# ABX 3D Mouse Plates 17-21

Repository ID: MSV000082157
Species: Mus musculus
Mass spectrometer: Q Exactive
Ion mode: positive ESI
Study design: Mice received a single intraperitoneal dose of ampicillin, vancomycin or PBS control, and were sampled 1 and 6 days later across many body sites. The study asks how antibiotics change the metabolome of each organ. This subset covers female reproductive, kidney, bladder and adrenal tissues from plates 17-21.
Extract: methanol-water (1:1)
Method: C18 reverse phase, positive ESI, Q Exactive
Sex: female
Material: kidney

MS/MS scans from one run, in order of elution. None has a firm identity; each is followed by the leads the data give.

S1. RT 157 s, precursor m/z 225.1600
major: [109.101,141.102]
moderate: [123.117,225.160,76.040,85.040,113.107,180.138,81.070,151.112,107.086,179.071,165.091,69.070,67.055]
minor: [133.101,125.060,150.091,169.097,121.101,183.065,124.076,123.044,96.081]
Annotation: Best ion formula, uncertain: C12H21N2O2+. (p = 0.80).
Fragment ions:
- 67.055 C5H7+
- 69.070 C5H9+
- 76.040 C2H6NO2+
- 81.070 C6H9+
- 85.040 C3H5N2O+
- 96.081 C6H10N+
- 107.086 C8H11+
- 109.101 C8H13+
- 113.107 C6H13N2+
- 121.101 C9H13+
- 123.044 C7H7O2+
- 123.117 C9H15+
- 124.076 C7H10NO+
- 125.060 C7H9O2+
- 133.101 C10H13+ (C2H8N2O2 lost)
- 141.102 C7H13N2O+ (C5H8O lost)
- 150.091 C9H12NO+ (C3H9NO lost)
- 151.112 C10H15O+ (C2H6N2O lost)
- 165.091 C10H13O2+ (C2H8N2 lost)
- 169.097 C8H13N2O2+ (C4H8 lost)
- 180.138 C11H18NO+ (CH3NO lost)
- 225.160 C12H21N2O2+ (precursor)
Structure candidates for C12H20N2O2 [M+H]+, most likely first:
- CC1CC(C)C2C(C1)C2C(=O)NCC(N)=O, p=0.05
- COCCC1CCC(C(=O)C=[N+]=[N-])C1(C)C, p=0.04
- CC1CCCC2(C)C(C(=O)NCC(N)=O)C12, p=0.04
- other, p=0.87

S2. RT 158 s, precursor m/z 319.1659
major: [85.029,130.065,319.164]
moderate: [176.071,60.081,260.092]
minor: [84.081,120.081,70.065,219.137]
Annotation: [M+H]+ of C17H22N2O4; best candidate, uncertain: C[N+](C)(C)CC(CC(=O)[O-])OC(=O)Cc1c[nH]c2ccccc12. Likely class: Indoles and derivatives. (p = 0.62).
Fragment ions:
- 60.081 C3H10N+
- 70.065 C4H8N+
- 84.081 C5H10N+
- 85.029 C4H5O2+
- 120.081 C8H10N+
- 130.065 C9H8N+
- 176.071 C10H10NO2+
- 219.137 C14H19O2+
- 260.092 C14H14NO4+ (C3H9N lost)
- 319.164 C17H23N2O4+ (precursor)
Structure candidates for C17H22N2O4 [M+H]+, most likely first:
- C[N+](C)(C)CC(CC(=O)[O-])OC(=O)Cc1c[nH]c2ccccc12, p=0.62
- other, p=0.38

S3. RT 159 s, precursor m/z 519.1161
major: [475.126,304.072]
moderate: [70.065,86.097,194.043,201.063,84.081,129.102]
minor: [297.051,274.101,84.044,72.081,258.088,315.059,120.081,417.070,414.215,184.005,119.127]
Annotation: Best ion formula, uncertain: C20H24N4NaO9S+. (p = 0.51).
Fragment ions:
- 70.065 C4H8N+
- 72.081 C4H10N+
- 84.044 C4H6NO+
- 84.081 C5H10N+
- 86.097 C5H12N+
- 120.081 C8H10N+
- 129.102 C6H13N2O+
- 184.005 C5H7NNaO3S+
- 194.043 C7H9NNaO4+
- 201.063 C9H10N2NaO2+
- 475.126 C19H24N4NaO7S+ (CO2 lost)

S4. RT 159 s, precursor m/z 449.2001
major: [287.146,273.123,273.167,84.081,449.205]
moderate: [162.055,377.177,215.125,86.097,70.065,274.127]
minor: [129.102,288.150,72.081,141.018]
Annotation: Precursor loses C6H10O5 to 287.146, C6H8O6 to 273.167. Small ions: 129.102 C6H13N2O+, 86.097 C5H12N+, 84.081 C5H10N+, 70.065 C4H8N+. No confident formula. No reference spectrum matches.

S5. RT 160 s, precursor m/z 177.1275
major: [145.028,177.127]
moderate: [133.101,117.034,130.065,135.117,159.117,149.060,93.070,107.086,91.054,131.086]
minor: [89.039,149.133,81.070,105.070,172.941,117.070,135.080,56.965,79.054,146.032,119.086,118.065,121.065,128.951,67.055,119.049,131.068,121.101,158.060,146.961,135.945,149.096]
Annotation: The ion is C12H17O+.

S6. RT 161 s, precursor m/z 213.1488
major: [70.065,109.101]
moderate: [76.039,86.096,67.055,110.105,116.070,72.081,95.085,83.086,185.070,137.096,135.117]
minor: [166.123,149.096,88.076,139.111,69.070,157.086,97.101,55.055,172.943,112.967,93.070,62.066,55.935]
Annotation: Small ions: 166.123 C10H16NO+, 157.086 C8H13O3+, 137.096 C9H13O+, 135.117 C10H15+, 109.101 C8H13+, 97.101 C7H13+, 95.085 C7H11+, 83.086 C6H11+, 69.070 C5H9+, 67.055 C5H7+, 55.055 C4H7+. No confident formula. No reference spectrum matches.

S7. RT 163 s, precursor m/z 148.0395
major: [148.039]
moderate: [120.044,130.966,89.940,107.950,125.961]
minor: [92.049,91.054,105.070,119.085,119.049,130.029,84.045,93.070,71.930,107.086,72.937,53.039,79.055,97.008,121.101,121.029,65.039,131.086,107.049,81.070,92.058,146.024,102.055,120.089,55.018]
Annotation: Ion C8H6NO2+, likely [M+H]+ of C8H5NO2; structure open.

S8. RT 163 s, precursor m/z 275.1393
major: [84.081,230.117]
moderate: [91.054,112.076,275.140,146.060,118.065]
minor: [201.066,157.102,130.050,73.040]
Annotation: Best ion formula, uncertain: C15H19N2O3+. (p = 0.70).
Fragment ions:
- 73.040 C2H5N2O+
- 84.081 C5H10N+
- 91.054 C7H7+
- 112.076 C6H10NO+
- 118.065 C8H8N+
- 130.050 C5H8NO3+
- 146.060 C9H8NO+
- 157.102 C12H13+
- 201.066 C11H9N2O2+ (C4H10O lost)
- 230.117 C14H16NO2+ (CH3NO lost)
- 275.140 C15H19N2O3+ (precursor)

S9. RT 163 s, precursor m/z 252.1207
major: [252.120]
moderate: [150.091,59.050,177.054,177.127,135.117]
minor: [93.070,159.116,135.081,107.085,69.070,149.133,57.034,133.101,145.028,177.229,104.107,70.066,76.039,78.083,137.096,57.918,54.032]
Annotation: Small ions: 107.085 C8H11+, 104.107 C5H14NO+, 93.070 C7H9+, 76.039 C2H6NO2+, 70.066 C4H8N+, 69.070 C5H9+, 59.050 C3H7O+, 57.034 C3H5O+. No confident formula. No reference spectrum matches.

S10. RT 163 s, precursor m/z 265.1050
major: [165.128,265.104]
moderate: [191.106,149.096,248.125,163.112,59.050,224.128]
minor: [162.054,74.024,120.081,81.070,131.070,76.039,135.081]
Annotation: Best ion formula, uncertain: C12H18NaO5+. May be an in-source fragment. (p = 0.57).
Fragment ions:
- 59.050 C3H7O+
- 81.070 C6H9+
- 131.070 C6H11O3+
- 135.081 C9H11O+
- 149.096 C10H13O+
- 163.112 C11H15O+
- 191.106 C12H15O2+ (H3NaO3 lost)
- 265.104 C12H18NaO5+ (precursor)

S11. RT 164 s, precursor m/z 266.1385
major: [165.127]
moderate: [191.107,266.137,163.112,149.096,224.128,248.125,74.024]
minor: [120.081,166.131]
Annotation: Best ion formula, uncertain: C14H20NO4+. This spectrum alone may not be enough to confirm it. (p = 0.82).
Fragment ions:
- 74.024 C2H4NO2+
- 120.081 C8H10N+
- 149.096 C10H13O+
- 163.112 C11H15O+
- 165.127 C11H17O+
- 191.107 C12H15O2+ (C2H5NO2 lost)
- 224.128 C12H18NO3+ (C2H2O lost)
- 266.137 C14H20NO4+ (precursor)

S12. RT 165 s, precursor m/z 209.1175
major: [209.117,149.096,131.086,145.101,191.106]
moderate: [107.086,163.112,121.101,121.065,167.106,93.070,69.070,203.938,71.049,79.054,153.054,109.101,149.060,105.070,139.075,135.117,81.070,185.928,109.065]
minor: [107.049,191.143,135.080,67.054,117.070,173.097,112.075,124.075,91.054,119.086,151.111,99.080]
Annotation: The ion is C12H17O3+. (p = 1.00).
Fragment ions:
- 67.054 C5H7+
- 69.070 C5H9+
- 71.049 C4H7O+
- 79.054 C6H7+
- 81.070 C6H9+
- 91.054 C7H7+
- 93.070 C7H9+
- 99.080 C6H11O+
- 105.070 C8H9+
- 107.049 C7H7O+
- 107.086 C8H11+
- 109.065 C7H9O+
- 109.101 C8H13+
- 117.070 C9H9+ (C3H8O3 lost)
- 119.086 C9H11+ (C3H6O3 lost)
- 121.065 C8H9O+ (C4H8O2 lost)
- 121.101 C9H13+ (C3H4O3 lost)
- 131.086 C10H11+ (C2H6O3 lost)
- 135.080 C9H11O+ (C3H6O2 lost)
- 135.117 C10H15+ (C2H2O3 lost)
- 139.075 C8H11O2+ (C4H6O lost)
- 145.101 C11H13+ (CH2O2 + H2O lost)
- 149.060 C9H9O2+ (C3H8O lost)
- 149.096 C10H13O+ (C2H4O2 lost)
- 151.111 C10H15O+ (C2H2O2 lost)
- 153.054 C8H9O3+ (C4H8 lost)
- 163.112 C11H15O+ (CH2O2 lost)
- 167.106 C10H15O2+ (C2H2O lost)
- 173.097 C12H13O+ (2 H2O lost)
- 191.106 C12H15O2+ (H2O lost)
- 209.117 C12H17O3+ (precursor)

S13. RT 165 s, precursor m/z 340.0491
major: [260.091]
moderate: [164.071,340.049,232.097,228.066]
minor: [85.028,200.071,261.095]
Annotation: Best ion formula, uncertain: C14H14NO7S+. (p = 0.75).
Fragment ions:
- 85.028 C4H5O2+
- 164.071 C9H10NO2+
- 200.071 C12H10NO2+
- 228.066 C13H10NO3+
- 232.097 C13H14NO3+
- 260.091 C14H14NO4+ (SO3 lost)
- 340.049 C14H14NO7S+ (precursor)

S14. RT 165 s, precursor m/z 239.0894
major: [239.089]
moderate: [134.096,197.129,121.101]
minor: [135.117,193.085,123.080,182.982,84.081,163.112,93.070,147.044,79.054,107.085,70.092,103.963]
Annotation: Best ion formula, uncertain: C10H16NaO5+. Another ion of the same compound would help confirm this.

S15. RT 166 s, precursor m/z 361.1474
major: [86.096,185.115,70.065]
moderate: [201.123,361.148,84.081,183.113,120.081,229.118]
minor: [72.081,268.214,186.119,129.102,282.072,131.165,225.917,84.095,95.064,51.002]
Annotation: Precursor loses C6H8O6 to 185.115. Small ions: 129.102 C6H13N2O+, 120.081 C8H10N+, 86.096 C5H12N+, 84.081 C5H10N+, 72.081 C4H10N+, 70.065 C4H8N+. No confident formula. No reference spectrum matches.

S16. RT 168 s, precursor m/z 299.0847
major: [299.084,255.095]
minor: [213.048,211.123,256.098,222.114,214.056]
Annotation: Best ion formula, uncertain: C16H15N2O2S+. (p = 0.72).
Fragment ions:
- 211.123 C14H15N2+ (C2O2S lost)
- 213.048 C12H9N2S+ (C4H6O2 lost)
- 255.095 C15H15N2S+ (CO2 lost)
- 299.084 C16H15N2O2S+ (precursor)
